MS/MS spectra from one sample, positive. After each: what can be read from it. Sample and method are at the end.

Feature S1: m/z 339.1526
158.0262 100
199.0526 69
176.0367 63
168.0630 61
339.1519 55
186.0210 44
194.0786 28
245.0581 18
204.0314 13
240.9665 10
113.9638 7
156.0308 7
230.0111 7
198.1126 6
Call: Ion formula probably C14H24N2NaO6+. Another ion of the same compound would help confirm this. Retention time: 1.0 min.

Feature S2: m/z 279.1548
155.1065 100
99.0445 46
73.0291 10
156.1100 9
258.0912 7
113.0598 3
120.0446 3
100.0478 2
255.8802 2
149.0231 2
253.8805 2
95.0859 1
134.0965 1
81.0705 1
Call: By mass alone: 155.1065 C9H15O2+, 99.0445 C5H7O2+. No confident formula. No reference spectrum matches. Retention time: 1.1 min.

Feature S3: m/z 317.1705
172.0966 100 C8H14NO3+
104.0709 36 C4H10NO2+
146.0810 27 C6H12NO3+
60.0452 25 C2H6NO+
255.1335 25 C12H19N2O4+ (C2H6O2 lost)
84.0449 11 C4H6NO+
87.0446 11 C4H7O2+
173.1003 8
256.1361 4
73.0291 3
158.0263 2
147.0847 2
181.9895 2
105.0742 1
Call: Ion formula probably C14H25N2O6+. Retention time: 1.1 min.

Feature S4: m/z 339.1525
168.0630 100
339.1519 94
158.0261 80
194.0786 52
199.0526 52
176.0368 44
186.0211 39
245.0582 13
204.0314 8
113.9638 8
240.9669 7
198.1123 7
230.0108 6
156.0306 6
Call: Ion formula probably C14H24N2NaO6+. Another ion of the same compound would help confirm this. Retention time: 1.1 min.

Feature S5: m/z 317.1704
172.0965 100 C8H14NO3+
104.0709 39 C4H10NO2+
146.0810 28 C6H12NO3+
60.0452 27 C2H6NO+
255.1334 26
84.0449 13 C4H6NO+
87.0445 10 C4H7O2+
173.1001 8
73.0290 3
256.1365 3
158.0260 3
105.0744 2
147.0844 2
176.0365 1
Call: Ion formula probably C14H25N2O6+. Retention time: 1.2 min.

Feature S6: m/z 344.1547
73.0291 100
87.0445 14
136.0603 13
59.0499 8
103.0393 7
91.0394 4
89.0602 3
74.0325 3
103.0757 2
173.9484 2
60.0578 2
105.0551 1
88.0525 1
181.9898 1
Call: By mass alone: 103.0393 C4H7O3+, 87.0445 C4H7O2+. No confident formula. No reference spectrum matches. Retention time: 1.2 min.

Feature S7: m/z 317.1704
172.0966 100 C8H14NO3+
104.0709 36 C4H10NO2+
146.0811 29 C6H12NO3+
60.0452 28 C2H6NO+
255.1335 24 C12H19N2O4+ (C2H6O2 lost)
87.0446 10 C4H7O2+
84.0449 9 C4H6NO+
173.1001 8
73.0291 4 C3H5O2+
256.1362 3
158.0260 2
199.0528 2
181.9895 2
186.0208 2
Call: Ion formula probably C14H25N2O6+. Retention time: 1.2 min.

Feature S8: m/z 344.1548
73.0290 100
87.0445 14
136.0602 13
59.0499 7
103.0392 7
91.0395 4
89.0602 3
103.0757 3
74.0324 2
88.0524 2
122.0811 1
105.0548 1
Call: Ranked ion formulas (unconfirmed): C12H26NO10+ (76% of fragment height). Top candidate: [M+NH4]+ of C12H22O10. Under C12H26NO10+: fragments: 103.0392 C4H7O3+, 91.0395 C3H7O3+, 87.0445 C4H7O2+, 73.0290 C3H5O2+, 59.0499 C3H7O+. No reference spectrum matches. Retention time: 1.3 min.

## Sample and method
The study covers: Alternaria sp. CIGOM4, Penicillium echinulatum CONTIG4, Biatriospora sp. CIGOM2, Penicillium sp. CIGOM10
Acquired on: Q Exactive Plus
Study design: Fungal strains from deep-sea sediments of the Gulf of Mexico were grown on rice medium under different temperature and light conditions (OSMAC) to explore chemical diversity and antimicrobial potential. Extracts were profiled by LC-MS/MS and molecular networking.
Extract: methanol-chloroform 1:1, defatted with hexane
Material: fungal solid rice culture extract
Dataset: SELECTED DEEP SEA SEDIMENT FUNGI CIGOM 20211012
